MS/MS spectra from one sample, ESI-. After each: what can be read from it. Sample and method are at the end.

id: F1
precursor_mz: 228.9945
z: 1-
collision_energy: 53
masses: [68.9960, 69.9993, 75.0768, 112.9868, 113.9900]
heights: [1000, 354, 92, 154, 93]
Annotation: Tentative composition C4H3F6O4-. This scan alone may not settle the call. It comes off at 18.6 min.
Peaks: m/z 68.9960 CF3-

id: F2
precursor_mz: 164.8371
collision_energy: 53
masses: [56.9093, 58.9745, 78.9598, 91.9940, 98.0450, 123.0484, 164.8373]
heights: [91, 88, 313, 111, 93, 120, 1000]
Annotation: Reads as inorganic or metal-containing ion. This scan alone may not settle the call. It comes off at 18.8 min.

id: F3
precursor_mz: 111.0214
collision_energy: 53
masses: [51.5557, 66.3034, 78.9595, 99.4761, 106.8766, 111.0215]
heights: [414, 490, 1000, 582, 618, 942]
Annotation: Reads as inorganic or metal-containing ion. This scan alone may not settle the call. It comes off at 18.9 min.

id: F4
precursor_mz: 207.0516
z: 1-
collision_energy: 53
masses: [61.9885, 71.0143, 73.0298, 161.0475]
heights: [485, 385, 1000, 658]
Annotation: Tentative composition C7H11O7-. It comes off at 19.0 min.
Peaks: m/z 71.0143 C3H3O2- | m/z 73.0298 C3H5O2-

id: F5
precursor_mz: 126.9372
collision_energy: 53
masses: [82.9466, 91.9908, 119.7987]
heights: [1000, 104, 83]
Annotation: Reads as inorganic or metal-containing ion. This scan alone may not settle the call. It comes off at 18.3 min.

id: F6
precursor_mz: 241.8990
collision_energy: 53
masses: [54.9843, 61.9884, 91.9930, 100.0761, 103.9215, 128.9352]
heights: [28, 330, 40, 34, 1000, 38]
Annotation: Reads as inorganic or metal-containing ion. This scan alone may not settle the call. It comes off at 18.8 min.

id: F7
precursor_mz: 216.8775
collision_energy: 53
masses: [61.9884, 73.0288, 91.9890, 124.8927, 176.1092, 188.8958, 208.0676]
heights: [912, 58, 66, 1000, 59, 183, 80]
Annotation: Reads as inorganic or metal-containing ion. It comes off at 18.4 min.

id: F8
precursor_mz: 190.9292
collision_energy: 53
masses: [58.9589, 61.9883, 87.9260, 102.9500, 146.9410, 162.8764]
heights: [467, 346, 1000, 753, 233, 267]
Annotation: Reads as inorganic or metal-containing ion. It comes off at 18.8 min.

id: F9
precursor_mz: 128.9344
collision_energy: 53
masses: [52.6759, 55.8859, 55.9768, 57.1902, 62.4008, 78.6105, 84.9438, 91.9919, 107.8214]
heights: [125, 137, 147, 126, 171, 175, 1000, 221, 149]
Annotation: Reads as inorganic or metal-containing ion. The spectrum may be mixed. It comes off at 18.6 min.

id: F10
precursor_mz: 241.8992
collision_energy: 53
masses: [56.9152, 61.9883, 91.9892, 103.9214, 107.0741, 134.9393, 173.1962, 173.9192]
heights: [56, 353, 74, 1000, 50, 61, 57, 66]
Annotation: Reads as inorganic or metal-containing ion. This scan alone may not settle the call. It comes off at 18.3 min.

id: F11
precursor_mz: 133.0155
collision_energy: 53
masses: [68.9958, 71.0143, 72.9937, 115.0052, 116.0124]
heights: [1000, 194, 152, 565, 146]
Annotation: Tentative composition C5HN4O-. This scan alone may not settle the call. The spectrum may be mixed. It comes off at 18.6 min.

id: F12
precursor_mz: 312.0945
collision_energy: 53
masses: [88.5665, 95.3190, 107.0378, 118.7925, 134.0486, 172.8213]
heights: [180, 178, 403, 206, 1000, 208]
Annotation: Tentative composition C11H14N5O6-. It comes off at 18.7 min.
Peaks: m/z 107.0378 C6H5NO-• | m/z 134.0486 C7H6N2O-•
Chance of each structure for C10H13N5O4 [M+HCOO]-: 11% Adenosine, Nc1ncnc2c1ncn2C1OC(CO)C(O)C1O | 89% none of these

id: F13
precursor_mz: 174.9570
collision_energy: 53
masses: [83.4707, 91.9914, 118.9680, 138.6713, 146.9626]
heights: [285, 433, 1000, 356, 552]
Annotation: Reads as inorganic or metal-containing ion. This scan alone may not settle the call. It comes off at 18.4 min.

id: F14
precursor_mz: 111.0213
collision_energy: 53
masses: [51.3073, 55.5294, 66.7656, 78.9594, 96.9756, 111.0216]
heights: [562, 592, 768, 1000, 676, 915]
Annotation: Reads as inorganic or metal-containing ion. This scan alone may not settle the call. It comes off at 18.4 min.

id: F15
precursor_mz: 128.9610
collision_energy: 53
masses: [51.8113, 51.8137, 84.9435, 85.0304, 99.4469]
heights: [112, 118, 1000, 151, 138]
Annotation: Reads as inorganic or metal-containing ion. This scan alone may not settle the call. The spectrum may be mixed. It comes off at 18.6 min.

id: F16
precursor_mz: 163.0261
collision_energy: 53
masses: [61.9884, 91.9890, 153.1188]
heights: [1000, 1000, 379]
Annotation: Tentative composition C6H3N4O2-. The spectrum may be mixed. It comes off at 18.6 min.

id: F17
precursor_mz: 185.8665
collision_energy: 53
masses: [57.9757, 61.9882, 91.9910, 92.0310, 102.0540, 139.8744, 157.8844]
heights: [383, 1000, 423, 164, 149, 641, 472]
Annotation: Reads as inorganic or metal-containing ion. This scan alone may not settle the call. It comes off at 18.8 min.

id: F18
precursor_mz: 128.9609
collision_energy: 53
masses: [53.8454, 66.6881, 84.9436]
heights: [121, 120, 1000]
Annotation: Reads as inorganic or metal-containing ion. This scan alone may not settle the call. The spectrum may be mixed. It comes off at 19.0 min.

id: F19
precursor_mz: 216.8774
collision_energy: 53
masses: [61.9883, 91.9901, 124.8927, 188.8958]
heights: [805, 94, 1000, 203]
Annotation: Reads as inorganic or metal-containing ion. It comes off at 18.9 min.

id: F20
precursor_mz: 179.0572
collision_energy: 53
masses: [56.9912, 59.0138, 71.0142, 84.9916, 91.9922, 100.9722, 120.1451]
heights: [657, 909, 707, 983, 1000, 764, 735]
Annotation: C7H7N4O2-; most likely C7H8N4O2 as [M-H]-. No structure assigned. Much of the strong signal is not assigned to this ion. It comes off at 18.6 min.

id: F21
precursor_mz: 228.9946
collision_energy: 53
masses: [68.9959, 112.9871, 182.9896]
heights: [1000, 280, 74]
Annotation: Tentative composition C4H3F6O4-. It comes off at 18.4 min.
Peaks: m/z 68.9959 CF3- | m/z 182.9896 C3HF6O2-

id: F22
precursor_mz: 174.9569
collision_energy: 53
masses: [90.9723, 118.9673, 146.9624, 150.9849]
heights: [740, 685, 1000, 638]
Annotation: Tentative composition C2H5ClO5P-. It comes off at 18.9 min.
Peaks: m/z 118.9673 H5ClO3P- | m/z 146.9624 CH5ClO4P-
Chance of each structure: 7% (2-chloro-2-hydroxyethyl) dihydrogen phosphate, O=P(O)(O)OCC(O)Cl as [M-H]- | 4% Phosphonoacetate, O=C(O)CP(=O)(O)O as [M+Cl]- | 89% none of these

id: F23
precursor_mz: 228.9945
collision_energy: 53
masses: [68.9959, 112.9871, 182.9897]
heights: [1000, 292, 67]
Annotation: Tentative composition C4H3F6O4-. It comes off at 18.8 min.
Peaks: m/z 68.9959 CF3- | m/z 182.9897 C3HF6O2-

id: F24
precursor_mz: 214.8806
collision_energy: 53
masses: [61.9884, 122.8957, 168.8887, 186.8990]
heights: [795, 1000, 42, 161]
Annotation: Reads as inorganic or metal-containing ion. It comes off at 18.7 min.

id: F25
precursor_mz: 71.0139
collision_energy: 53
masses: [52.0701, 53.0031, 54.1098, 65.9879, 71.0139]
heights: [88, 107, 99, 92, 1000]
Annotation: C3H3O2-; most likely C3H4O2 as [M-H]-. No structure assigned. It comes off at 18.9 min.

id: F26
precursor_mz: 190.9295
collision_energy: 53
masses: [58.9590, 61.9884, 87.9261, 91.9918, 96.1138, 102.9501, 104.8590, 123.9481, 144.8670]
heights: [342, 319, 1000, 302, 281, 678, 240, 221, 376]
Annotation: Reads as inorganic or metal-containing ion. It comes off at 18.3 min.

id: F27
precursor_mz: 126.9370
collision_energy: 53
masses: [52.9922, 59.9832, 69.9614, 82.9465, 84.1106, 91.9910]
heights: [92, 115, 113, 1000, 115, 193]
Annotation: Reads as inorganic or metal-containing ion. This scan alone may not settle the call. It comes off at 18.7 min.

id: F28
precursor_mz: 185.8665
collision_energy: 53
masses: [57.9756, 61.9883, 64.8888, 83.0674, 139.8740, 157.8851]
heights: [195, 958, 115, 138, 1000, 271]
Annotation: Reads as inorganic or metal-containing ion. It comes off at 18.3 min.

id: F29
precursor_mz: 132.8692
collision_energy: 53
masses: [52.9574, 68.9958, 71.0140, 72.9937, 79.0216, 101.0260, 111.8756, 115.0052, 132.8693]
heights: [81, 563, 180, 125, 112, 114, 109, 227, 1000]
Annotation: No annotation. The spectrum may be mixed. It comes off at 18.9 min.

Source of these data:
Source: Mus musculus
Instrument: Thermo Q Exactive Orbitrap
Treatment: vehicle (saline)
Material: duodenum intestinal content
Time: 4 h after injection
This injection: chromatography: HILIC; Merck SeQuant ZIC-HILIC (150 x 2.1 mm, 5 µm); treatment group: Vehicle; sample source: Intestinal content
Title: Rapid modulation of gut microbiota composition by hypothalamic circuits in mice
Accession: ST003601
